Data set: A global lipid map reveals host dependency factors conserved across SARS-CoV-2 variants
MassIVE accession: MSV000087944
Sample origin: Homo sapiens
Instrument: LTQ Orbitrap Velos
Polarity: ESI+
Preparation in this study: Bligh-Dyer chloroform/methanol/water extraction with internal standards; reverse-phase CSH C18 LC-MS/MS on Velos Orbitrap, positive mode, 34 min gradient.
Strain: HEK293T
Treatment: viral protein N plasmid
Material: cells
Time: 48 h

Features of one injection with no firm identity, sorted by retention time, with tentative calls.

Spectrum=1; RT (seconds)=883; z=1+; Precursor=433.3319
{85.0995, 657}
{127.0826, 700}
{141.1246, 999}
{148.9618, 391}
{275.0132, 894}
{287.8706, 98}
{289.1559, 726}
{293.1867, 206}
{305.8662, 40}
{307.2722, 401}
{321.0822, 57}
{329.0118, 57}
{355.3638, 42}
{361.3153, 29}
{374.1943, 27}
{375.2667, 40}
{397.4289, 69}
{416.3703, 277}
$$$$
Tentative composition C27H45O4+. A better scan would help confirm this. Much of the strong signal is not assigned to this ion.

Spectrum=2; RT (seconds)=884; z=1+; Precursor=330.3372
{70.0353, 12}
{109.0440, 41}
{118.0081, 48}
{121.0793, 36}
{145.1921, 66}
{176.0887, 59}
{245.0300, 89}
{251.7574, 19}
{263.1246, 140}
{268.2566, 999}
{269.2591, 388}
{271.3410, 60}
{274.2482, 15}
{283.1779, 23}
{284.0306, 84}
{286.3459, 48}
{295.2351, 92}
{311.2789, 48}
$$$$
Tentative composition C20H44NO2+. Much of the strong signal is not assigned to this ion.

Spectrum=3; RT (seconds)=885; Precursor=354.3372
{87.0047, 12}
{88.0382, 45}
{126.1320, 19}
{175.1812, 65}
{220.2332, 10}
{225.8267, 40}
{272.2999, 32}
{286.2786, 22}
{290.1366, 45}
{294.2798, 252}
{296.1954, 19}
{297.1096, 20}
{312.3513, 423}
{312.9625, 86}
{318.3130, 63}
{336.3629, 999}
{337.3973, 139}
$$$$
Tentative composition C22H44NO2+. Much of the strong signal is not assigned to this ion.

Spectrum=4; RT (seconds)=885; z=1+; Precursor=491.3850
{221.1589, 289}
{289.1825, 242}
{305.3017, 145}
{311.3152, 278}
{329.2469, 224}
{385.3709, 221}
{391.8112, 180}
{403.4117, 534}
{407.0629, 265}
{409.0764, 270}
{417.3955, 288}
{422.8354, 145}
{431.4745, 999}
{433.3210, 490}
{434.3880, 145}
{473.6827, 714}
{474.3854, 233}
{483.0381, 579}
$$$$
Tentative composition C29H51N2O4+. A better scan would help confirm this. Much of the strong signal is not assigned to this ion.

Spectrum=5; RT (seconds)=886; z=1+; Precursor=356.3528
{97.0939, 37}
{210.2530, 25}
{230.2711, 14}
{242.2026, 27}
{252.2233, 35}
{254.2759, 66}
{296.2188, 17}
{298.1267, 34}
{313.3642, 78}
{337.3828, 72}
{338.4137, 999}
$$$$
Composition C22H46NO2+; not identified further. Much of the strong signal is not assigned to this ion.

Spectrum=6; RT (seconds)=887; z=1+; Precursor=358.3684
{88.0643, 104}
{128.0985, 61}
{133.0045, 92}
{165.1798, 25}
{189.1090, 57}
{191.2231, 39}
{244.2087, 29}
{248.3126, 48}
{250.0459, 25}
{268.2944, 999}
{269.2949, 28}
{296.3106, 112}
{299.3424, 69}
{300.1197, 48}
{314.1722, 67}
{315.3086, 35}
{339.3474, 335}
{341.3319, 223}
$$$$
Tentative composition C22H48NO2+.

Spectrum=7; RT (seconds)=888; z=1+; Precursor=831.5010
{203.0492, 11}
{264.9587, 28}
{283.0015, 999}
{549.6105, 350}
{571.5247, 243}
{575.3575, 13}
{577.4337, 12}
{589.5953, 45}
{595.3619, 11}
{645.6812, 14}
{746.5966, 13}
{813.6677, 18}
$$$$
Likely the lipid PI 32:1 (C41H77O13P, [M+Na]+). A better scan would help confirm this. Estimated probability 0.72.

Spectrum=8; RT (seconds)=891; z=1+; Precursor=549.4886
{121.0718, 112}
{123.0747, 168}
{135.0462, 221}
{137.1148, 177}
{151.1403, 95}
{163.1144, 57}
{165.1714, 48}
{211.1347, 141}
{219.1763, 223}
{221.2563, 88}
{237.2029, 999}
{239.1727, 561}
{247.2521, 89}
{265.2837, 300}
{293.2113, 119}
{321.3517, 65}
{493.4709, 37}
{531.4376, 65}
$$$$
Composition C35H65O4+; not identified further. A better scan would help confirm this. Much of the strong signal is not assigned to this ion.

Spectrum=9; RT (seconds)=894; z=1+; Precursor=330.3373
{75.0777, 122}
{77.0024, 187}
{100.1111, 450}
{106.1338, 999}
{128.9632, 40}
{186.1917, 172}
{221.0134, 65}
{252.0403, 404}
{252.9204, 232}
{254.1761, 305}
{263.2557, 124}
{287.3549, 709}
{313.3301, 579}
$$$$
Tentative composition C20H44NO2+. Much of the strong signal is not assigned to this ion.

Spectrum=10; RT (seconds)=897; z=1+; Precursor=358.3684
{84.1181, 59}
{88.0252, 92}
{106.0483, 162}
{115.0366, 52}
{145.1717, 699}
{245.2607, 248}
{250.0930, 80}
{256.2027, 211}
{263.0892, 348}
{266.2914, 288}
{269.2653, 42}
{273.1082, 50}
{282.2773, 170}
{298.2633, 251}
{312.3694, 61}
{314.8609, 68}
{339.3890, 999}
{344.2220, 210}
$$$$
Tentative composition C22H48NO2+. Much of the strong signal is not assigned to this ion.

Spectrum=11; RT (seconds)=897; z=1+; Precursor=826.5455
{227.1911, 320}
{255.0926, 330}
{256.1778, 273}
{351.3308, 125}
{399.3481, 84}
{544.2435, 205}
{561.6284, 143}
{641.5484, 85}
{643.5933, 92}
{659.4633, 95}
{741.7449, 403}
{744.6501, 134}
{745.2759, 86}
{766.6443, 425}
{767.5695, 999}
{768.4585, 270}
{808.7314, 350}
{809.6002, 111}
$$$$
Tentative composition C41H81NO13P+. Another ion of the same compound would help confirm this.

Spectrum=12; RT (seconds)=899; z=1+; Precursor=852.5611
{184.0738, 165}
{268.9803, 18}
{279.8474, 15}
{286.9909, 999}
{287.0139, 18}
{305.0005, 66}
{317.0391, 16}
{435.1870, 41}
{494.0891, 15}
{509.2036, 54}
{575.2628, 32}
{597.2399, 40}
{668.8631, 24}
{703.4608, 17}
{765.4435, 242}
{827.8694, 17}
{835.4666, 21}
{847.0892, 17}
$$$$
Tentative composition C43H83NO13P+. Another ion of the same compound would help confirm this. Estimated probability 0.77.
Peaks:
  184.0738 C5H15NO4P+
  286.9909 C9H5NO10+•

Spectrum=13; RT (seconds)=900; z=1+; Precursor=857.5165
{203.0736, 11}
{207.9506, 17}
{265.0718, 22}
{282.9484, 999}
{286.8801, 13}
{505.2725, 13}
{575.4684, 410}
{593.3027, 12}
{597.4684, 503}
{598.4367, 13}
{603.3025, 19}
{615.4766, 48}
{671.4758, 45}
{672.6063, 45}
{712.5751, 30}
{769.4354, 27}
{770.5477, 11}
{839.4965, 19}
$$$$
Likely the lipid PI 34:2 (C43H79O13P, [M+Na]+). A better scan would help confirm this. Estimated probability 0.75.
Peaks:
  282.9484 C6H4O11P+
  575.4684 C36H63O5+
  671.4758 C37H67O10+

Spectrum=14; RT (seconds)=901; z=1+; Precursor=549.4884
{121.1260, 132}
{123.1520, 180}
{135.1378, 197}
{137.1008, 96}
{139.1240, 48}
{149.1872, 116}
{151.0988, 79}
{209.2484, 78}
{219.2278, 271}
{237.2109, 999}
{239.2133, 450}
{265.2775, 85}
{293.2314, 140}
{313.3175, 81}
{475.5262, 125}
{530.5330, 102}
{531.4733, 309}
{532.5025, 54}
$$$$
Composition C35H65O4+; not identified further. A better scan would help confirm this. Much of the strong signal is not assigned to this ion.

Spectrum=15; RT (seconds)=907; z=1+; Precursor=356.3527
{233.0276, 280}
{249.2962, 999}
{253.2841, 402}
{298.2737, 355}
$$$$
Composition C22H46NO2+; not identified further. Much of the strong signal is not assigned to this ion.
